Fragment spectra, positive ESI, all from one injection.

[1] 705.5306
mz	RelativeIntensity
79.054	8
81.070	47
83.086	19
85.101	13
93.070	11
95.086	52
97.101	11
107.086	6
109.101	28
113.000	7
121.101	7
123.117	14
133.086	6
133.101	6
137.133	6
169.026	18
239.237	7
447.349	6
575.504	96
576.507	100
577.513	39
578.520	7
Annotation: The ion is C38H75NO8P+. Class: Glycerophospholipids. What was isolated is the M+1 isotope of that ion. Observed at 6.8 min.

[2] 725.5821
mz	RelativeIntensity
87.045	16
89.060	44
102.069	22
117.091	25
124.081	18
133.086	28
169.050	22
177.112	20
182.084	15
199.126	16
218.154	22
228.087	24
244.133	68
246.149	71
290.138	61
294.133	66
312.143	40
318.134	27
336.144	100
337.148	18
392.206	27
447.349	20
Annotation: Fragments with one fitting formula: 133.086 C6H13O3+, 89.060 C4H9O2+, 87.045 C4H7O2+. Observed at 6.5 min.

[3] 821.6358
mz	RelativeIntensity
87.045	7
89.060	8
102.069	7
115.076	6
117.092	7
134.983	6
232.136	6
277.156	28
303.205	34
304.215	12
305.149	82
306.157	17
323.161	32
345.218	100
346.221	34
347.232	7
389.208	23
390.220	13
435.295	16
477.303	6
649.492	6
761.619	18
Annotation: Fragments with one fitting formula: 117.092 C6H13O2+, 89.060 C4H9O2+, 87.045 C4H7O2+. Observed at 6.8 min.

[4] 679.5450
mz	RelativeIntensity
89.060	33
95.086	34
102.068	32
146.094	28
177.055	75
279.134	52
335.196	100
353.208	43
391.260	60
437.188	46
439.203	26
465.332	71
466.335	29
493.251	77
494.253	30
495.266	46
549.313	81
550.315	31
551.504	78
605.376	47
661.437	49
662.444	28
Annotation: Fragments with one fitting formula: 95.086 C7H11+, 89.060 C4H9O2+. Observed at 6.5 min.

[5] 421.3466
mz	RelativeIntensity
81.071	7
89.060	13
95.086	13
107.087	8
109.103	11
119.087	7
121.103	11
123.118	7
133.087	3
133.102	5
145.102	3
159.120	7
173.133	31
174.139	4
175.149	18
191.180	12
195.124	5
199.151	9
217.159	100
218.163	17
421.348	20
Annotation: Candidate ion formulas, none certain: C30H45O+ (score 0.72, explains 50%). Under C30H45O+: assigned ions: 217.159 C15H21O+, 191.180 C14H23+, 175.149 C13H19+, 173.133 C13H17+, 133.102 C10H13+, 95.086 C7H11+, 81.071 C6H9+. Observed at 6.3 min.

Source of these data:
Organism: Zea mays with Bacillus subtilis
Acquired on: Q-Exactive
Preparation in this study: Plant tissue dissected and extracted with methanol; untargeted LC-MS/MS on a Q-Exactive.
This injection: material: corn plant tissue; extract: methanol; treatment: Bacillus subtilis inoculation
Dataset: Corn-Bacillus Interaction V
Tags: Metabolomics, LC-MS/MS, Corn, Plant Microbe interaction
